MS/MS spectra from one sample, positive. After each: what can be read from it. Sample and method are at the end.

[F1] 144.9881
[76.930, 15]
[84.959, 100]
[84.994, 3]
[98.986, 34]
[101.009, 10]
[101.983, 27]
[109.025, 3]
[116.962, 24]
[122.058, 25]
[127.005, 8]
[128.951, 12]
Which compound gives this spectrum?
Likely inorganic or metal-containing ion. Estimated probability 0.80. tR 22.9 min.

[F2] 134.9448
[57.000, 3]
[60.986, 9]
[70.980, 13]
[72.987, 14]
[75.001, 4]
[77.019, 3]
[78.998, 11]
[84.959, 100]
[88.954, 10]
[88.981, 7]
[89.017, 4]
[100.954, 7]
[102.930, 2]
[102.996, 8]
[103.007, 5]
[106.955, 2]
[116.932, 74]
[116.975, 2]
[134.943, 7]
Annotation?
Likely inorganic or metal-containing ion. Estimated probability 0.80. tR 23.0 min.

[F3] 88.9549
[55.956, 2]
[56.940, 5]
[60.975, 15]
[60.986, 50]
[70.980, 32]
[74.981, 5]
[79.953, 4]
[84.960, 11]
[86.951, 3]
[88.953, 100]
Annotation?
Likely inorganic or metal-containing ion. Estimated probability 0.80. tR 23.2 min.

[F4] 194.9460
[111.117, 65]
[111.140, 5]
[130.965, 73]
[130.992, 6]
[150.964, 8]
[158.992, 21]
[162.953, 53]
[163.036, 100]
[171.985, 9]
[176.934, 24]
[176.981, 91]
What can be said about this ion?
Neutral losses: H2O to 176.934. tR 23.3 min.

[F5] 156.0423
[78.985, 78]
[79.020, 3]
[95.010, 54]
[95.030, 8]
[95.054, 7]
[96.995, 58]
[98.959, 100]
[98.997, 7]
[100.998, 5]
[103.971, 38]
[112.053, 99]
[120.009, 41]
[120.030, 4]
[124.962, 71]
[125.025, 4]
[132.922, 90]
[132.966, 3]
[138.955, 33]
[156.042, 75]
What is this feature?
Ion formula probably C3H11NO4P+. Much of the strong signal is not assigned to this ion. tR 23.3 min.

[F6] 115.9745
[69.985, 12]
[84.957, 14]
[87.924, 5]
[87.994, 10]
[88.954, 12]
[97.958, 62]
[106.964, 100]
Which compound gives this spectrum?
Likely inorganic or metal-containing ion. Estimated probability 0.80. tR 23.5 min.

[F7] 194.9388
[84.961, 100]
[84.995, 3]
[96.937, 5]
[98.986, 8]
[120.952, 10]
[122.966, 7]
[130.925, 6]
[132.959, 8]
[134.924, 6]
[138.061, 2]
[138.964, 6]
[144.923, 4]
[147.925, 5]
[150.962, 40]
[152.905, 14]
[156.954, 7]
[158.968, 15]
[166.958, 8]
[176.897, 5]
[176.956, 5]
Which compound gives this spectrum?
Likely inorganic or metal-containing ion. Estimated probability 0.80. tR 23.7 min.

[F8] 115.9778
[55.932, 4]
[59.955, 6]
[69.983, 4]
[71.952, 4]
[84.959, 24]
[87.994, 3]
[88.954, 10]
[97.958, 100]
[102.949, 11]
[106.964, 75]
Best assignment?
Likely inorganic or metal-containing ion. Estimated probability 0.80. tR 23.7 min.

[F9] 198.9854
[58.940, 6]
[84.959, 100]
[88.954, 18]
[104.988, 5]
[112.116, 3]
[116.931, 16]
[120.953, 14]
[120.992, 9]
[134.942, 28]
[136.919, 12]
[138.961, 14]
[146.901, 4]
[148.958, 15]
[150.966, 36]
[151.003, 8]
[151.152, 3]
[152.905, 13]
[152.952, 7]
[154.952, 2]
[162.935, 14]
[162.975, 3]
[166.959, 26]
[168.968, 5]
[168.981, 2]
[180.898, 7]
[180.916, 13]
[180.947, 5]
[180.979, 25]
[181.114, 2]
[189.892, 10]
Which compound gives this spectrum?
Likely inorganic or metal-containing ion. Estimated probability 0.80. tR 23.9 min.

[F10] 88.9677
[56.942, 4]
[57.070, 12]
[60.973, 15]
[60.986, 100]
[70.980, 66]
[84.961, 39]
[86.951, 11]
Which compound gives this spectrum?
Likely inorganic or metal-containing ion. Estimated probability 0.80. tR 24.1 min.

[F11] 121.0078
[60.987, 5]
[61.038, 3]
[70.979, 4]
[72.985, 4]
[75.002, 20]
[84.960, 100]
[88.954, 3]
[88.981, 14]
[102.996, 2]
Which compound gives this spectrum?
Likely inorganic or metal-containing ion. Estimated probability 0.80. tR 24.5 min.

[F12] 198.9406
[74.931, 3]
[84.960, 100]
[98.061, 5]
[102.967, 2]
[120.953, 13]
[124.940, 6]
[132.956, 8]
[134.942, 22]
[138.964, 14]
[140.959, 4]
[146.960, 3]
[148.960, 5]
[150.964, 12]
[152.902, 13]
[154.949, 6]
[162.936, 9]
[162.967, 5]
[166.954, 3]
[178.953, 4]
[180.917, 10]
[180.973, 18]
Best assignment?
Likely inorganic or metal-containing ion. Estimated probability 0.80. tR 24.6 min.

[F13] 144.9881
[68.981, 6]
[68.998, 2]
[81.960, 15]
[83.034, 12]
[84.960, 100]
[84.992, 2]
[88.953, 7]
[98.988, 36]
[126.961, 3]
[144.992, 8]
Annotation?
Likely inorganic or metal-containing ion. Estimated probability 0.80. tR 24.9 min.

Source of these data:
Organism or sample type: Mus musculus
Mass spectrometer: 6545 Q-TOF LC/MS
Study design: Bronchoalveolar lavage fluid from mice with or without induced acute respiratory distress syndrome (ARDS) was profiled by untargeted LC-MS/MS. ARDS mice received sham, LPS, or engineered extracellular vesicles (IL4 or IL10) treatments, compared with healthy controls.
Material: bronchoalveolar lavage fluid
Latitude and longitude as deposited: 40.00 N, 83.02 W
Treatment: ARDS, sham treatment
Extract: chloroform-methanol-water (1:3:1)
Health: ARDS
Project: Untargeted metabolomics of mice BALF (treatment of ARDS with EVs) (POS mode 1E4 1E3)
